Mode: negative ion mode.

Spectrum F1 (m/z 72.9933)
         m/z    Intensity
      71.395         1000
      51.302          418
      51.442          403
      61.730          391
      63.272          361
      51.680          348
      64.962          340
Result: Best ion formula, uncertain: C2HO3-. May be an in-source fragment. Some main peaks are unassigned, so the spectrum may be mixed. Retention 27.7 min. Collision energy 37.

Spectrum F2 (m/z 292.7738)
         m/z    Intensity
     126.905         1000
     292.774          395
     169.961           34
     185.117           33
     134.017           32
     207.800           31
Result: Likely inorganic or metal-containing ion. Retention 27.7 min. Collision energy 37.

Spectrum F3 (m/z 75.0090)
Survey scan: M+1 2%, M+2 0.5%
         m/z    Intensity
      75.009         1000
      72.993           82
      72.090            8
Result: C2H3O3-; most likely C2H4O3 as [M-H]-. No structure assigned. Retention 27.7 min. Collision energy 37.

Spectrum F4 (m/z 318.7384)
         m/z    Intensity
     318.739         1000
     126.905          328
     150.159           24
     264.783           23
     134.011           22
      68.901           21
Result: Likely inorganic or metal-containing ion. Retention 27.7 min. Collision energy 37.

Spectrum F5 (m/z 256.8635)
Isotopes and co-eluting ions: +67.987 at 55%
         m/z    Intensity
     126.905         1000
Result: Likely inorganic or metal-containing ion. Retention 27.7 min. Collision energy 37.

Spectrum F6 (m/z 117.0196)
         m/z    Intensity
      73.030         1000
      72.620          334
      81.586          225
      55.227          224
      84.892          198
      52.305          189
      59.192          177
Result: The ion is C4H5O4-. A better scan would help confirm this. Retention 27.8 min. Collision energy 37.

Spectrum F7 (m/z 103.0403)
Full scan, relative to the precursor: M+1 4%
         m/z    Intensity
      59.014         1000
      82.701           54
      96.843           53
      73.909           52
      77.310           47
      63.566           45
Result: The ion is C4H7O3-. A better scan would help confirm this. Retention 27.8 min. Collision energy 37.
Peak assignments: 59.014 C2H3O2-

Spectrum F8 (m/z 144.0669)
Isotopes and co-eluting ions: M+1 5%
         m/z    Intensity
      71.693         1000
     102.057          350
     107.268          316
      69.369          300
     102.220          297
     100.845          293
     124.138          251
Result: The ion is C6H10NO3-. A better scan would help confirm this. Some main peaks are unassigned, so the spectrum may be mixed. Retention 27.8 min. Collision energy 37.

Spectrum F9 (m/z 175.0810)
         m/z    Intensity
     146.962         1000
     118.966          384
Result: The ion is C7H12NO4-. The selected precursor is its M+1 isotope peak. The spectrum may be mixed. Retention 27.8 min. Collision energy 37.

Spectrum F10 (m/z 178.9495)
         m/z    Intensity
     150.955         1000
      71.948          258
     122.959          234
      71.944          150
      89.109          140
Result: Likely inorganic or metal-containing ion. Retention 27.8 min. Collision energy 37.

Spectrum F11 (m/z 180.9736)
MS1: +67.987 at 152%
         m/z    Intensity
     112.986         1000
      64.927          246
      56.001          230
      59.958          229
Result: Likely inorganic or metal-containing ion. Retention 27.8 min. Collision energy 37.

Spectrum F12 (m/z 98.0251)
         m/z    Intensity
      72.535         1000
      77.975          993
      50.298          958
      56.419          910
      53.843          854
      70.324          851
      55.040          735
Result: Best ion formula, uncertain: C4H4NO2-. This ion alone may not settle the call. Some main peaks are unassigned, so the spectrum may be mixed. Retention 27.8 min. Collision energy 37.

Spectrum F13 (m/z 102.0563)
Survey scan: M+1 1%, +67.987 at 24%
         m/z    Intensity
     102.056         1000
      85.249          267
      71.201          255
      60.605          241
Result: Best ion formula, uncertain: C4H8NO2-. May be an in-source fragment. Retention 27.9 min. Collision energy 37.

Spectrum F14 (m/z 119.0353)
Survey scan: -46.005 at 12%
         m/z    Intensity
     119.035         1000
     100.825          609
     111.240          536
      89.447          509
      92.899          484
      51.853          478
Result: The ion is C4H7O4-. A better scan would help confirm this. Some main peaks are unassigned, so the spectrum may be mixed. Retention 27.9 min. Collision energy 37.

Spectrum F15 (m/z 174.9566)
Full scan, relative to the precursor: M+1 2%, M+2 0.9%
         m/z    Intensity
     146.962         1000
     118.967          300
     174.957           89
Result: Likely inorganic or metal-containing ion. Retention 27.9 min. Collision energy 37.

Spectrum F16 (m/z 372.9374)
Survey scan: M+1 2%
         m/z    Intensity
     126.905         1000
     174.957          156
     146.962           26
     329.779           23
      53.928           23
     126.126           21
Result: Likely inorganic or metal-containing ion. Retention 27.9 min. Collision energy 37.

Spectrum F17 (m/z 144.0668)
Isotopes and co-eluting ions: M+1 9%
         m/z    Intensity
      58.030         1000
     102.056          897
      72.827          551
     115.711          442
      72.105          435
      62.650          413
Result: C6H10NO3-; most likely C6H11NO3 as [M-H]-. No structure assigned. Class: Carboxylic acids and derivatives. Retention 27.9 min. Collision energy 37.
Structure candidates for C6H11NO3 [M-H]-, most likely first: 4-acetamidobutanoate, CC(=O)NCCCC(=O)O 0.34; 3-acetamidobutanoic acid, CC(=O)NC(C)CC(=O)O 0.07; none of these 0.59
Peak assignments: 58.030 C2H4NO-; 102.056 C4H8NO2-

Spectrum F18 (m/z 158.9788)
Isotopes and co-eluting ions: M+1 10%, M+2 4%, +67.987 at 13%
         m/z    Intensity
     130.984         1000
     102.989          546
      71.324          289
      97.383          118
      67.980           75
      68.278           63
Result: Likely magnesium adduct ion: MgC3H3O6-. A better scan would help confirm this. Retention 27.9 min. Collision energy 37.

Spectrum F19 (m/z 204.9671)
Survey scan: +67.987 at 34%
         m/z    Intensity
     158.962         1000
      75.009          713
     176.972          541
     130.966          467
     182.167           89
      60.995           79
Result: Likely inorganic or metal-containing ion. Retention 28.0 min. Collision energy 37.

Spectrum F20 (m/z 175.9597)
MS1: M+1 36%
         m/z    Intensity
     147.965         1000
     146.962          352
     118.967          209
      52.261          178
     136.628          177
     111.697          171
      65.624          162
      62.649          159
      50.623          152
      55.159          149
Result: Likely inorganic or metal-containing ion. Retention 28.0 min. Collision energy 37.

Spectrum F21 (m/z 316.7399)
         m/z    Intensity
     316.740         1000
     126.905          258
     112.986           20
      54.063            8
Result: Likely inorganic or metal-containing ion. A better scan would help confirm this. Retention 28.0 min. Collision energy 37.

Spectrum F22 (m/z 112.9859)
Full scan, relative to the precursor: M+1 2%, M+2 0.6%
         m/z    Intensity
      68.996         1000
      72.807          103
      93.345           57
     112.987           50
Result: C2F3O2-; most likely C2HF3O2 as [M-H]-. No structure assigned. Class: Carboxylic acids and derivatives. A better scan would help confirm this. Retention 28.0 min. Collision energy 37.
Structure candidates for C2HF3O2 [M-H]-, most likely first: Trifluoroacetic acid, O=C(O)C(F)(F)F 0.45; 2,2-difluoro-2-hydroxyacetyl fluoride, O=C(F)C(O)(F)F 0.10; 3,3,4-trifluorodioxetane, FC1OOC1(F)F 0.04; none of these 0.41
Peak assignments: 68.996 CF3-; 112.987 C2F3O2- precursor

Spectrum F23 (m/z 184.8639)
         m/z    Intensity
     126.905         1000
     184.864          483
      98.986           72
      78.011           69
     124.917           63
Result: Likely inorganic or metal-containing ion. Retention 28.0 min. Collision energy 37.

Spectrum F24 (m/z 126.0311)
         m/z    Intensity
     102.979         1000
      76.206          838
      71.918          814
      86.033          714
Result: Best ion formula, uncertain: C4H4N3O2-. Some main peaks are unassigned, so the spectrum may be mixed. The spectrum may be mixed. Retention 28.0 min. Collision energy 37.

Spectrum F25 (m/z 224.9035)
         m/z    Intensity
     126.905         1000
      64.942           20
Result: Likely inorganic or metal-containing ion. Retention 28.1 min. Collision energy 37.

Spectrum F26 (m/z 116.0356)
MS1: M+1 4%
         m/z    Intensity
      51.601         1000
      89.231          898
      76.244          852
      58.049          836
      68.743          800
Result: Best ion formula, uncertain: C4H6NO3-. A better scan would help confirm this. Some main peaks are unassigned, so the spectrum may be mixed. Retention 28.1 min. Collision energy 37.

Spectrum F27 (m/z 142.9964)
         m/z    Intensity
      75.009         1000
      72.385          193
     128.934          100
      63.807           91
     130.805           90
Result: Best ion formula, uncertain: C3H4NaO5-. This ion alone may not settle the call. Retention 28.1 min. Collision energy 37.
Peak assignments: 75.009 C2H3O3-

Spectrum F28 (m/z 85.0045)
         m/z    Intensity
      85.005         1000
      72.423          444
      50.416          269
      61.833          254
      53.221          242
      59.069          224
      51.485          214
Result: The ion is C2HN2O2-. A better scan would help confirm this. Some main peaks are unassigned, so the spectrum may be mixed. Retention 28.1 min. Collision energy 37.

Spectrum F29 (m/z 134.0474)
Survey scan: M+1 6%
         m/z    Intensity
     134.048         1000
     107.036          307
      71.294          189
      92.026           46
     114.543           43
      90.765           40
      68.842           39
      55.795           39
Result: Best structure, with high confidence: Adenine, Nc1nc[nH]c2ncnc1-2 (C5H5N5, [M-H]-). Retention 28.1 min. Collision energy 37.
Structure candidates for C5H5N5 [M-H]-, most likely first: Adenine, Nc1nc[nH]c2ncnc1-2 0.95; none of these 0.05
Peak assignments: 92.026 C4H2N3-; 107.036 C4H3N4-; 134.048 C5H4N5- precursor

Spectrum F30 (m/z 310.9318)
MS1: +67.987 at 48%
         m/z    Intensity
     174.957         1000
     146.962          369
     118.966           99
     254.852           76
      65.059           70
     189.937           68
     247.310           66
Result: Likely inorganic or metal-containing ion. Retention 28.1 min. Collision energy 37.

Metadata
Species: Mus musculus
Instrument: Thermo Q Exactive Plus Orbitrap
Sample metadata: time: 60 min after glutamine; material: primary hepatocytes; treatment: 5 mM glutamine resupply after glutamine-free medium; genotype: wild type; chromatography: Other; HILICpak VT50 2D column (150 mm x 2.0 mm, 5 µm particle size, Shodex, Japan)
Study: GLS2KO vs WT mouse hepatocytes
